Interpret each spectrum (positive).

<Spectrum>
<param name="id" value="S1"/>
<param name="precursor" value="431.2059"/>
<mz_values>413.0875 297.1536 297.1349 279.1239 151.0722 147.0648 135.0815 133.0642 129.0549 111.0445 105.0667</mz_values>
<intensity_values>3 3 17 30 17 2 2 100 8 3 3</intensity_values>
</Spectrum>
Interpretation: Likely formula C24H30O7 ([M+H]+, ion C24H31O7+). Likely class: Benzene and substituted derivatives. Estimated probability 0.90. RT 19.6 min.
Fragment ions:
- 297.1349 C15H21O6+
- 279.1239 C15H19O5+
- 133.0642 C9H9O+
- 129.0549 C6H9O3+

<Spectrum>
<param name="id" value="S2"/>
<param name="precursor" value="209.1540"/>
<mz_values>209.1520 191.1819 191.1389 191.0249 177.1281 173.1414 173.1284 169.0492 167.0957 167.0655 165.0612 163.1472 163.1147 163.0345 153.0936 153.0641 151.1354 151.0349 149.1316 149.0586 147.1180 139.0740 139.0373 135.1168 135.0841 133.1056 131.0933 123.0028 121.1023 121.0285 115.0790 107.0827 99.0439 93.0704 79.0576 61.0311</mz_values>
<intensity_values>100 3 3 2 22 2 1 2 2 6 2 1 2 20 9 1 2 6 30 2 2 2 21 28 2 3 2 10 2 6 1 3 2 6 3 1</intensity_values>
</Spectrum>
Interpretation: Ion formula probably C13H21O2+. Estimated probability 0.81. RT 19.6 min.
Fragment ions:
- 209.1520 C13H21O2+ (precursor)
- 177.1281 C12H17O+ (CH4O lost)
- 149.1316 C11H17+ (C2H4O2 lost)
- 147.1180 C11H15+ (C2H6O2 lost)
- 135.1168 C10H15+ (C3H6O2 lost)
- 121.1023 C9H13+ (C4H8O2 lost)
- 99.0439 C5H7O2+
- 93.0704 C7H9+

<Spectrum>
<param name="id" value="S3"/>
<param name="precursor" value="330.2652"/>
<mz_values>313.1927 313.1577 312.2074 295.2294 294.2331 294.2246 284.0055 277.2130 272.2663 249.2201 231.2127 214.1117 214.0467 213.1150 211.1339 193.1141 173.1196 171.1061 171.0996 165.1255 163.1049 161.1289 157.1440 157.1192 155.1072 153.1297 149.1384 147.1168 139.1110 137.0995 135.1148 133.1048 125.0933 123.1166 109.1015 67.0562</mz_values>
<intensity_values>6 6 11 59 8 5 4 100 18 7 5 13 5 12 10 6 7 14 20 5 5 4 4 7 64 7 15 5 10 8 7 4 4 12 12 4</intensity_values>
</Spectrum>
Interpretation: Likely formula C18H32O4 ([M+NH4]+, ion C18H36NO4+). RT 19.6 min.

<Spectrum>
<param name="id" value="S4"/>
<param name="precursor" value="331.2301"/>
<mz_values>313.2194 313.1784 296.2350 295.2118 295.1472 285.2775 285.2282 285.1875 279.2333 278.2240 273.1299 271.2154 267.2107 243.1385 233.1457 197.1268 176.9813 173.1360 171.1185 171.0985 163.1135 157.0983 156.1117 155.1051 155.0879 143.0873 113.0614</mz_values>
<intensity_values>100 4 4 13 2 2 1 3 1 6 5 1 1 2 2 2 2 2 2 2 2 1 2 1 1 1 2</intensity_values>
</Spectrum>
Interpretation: Losses from the precursor: H2O to 313.2194, 2 H2O to 295.2118. Tentative formulas, best first: C18H35O3S+ (score 0.50, explains 61%). RT 19.7 min.

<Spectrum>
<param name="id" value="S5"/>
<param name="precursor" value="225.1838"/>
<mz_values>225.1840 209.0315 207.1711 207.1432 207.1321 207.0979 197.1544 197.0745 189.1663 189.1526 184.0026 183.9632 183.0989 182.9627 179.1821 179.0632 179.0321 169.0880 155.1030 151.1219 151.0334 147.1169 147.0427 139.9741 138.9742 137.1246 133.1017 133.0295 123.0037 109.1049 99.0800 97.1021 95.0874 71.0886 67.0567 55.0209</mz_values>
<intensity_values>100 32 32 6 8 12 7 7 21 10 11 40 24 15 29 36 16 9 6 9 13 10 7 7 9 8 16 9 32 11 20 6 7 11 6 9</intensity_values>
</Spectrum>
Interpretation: Ion formula probably C14H25O2+. This scan alone may not settle the call. RT 19.7 min.

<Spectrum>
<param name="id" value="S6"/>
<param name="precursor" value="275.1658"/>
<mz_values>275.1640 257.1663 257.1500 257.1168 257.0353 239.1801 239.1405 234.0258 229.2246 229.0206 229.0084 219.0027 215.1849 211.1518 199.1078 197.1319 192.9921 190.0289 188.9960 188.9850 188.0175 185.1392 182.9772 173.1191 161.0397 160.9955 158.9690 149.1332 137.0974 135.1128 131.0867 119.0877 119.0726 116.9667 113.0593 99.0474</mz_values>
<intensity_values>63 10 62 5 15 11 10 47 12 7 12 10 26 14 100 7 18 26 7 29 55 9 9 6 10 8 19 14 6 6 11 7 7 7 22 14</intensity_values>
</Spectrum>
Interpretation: Ion formula probably C17H23O3+. This scan alone may not settle the call. RT 19.7 min.

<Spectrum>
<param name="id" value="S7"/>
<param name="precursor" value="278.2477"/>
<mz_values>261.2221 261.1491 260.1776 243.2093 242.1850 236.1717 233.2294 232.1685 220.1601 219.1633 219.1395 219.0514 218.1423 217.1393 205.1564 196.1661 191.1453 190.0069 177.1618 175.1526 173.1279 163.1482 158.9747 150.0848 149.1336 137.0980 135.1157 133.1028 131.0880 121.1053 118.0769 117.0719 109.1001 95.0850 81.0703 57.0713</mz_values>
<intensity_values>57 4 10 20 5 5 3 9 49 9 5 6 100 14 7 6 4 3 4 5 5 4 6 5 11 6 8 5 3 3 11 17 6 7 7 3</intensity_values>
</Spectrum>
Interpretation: Ion formula probably C18H32NO+. RT 19.7 min.

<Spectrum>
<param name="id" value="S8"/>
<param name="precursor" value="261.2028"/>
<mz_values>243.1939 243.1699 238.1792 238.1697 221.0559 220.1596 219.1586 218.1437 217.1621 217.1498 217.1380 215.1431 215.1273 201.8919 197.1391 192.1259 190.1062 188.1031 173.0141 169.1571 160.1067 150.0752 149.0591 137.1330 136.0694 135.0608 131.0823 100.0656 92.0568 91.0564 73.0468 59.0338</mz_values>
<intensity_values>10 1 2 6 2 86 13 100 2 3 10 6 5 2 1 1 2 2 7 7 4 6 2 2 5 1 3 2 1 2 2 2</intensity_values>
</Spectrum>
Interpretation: Losses from the precursor: H2O to 243.1939, C3H6 to 219.1586. RT 19.8 min.

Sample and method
MS platform: TripleTOF 5600
Run type: pooled QC
Method: TripleTOF 5600+ positive, Phenyl-Hexyl nanoLC
Title: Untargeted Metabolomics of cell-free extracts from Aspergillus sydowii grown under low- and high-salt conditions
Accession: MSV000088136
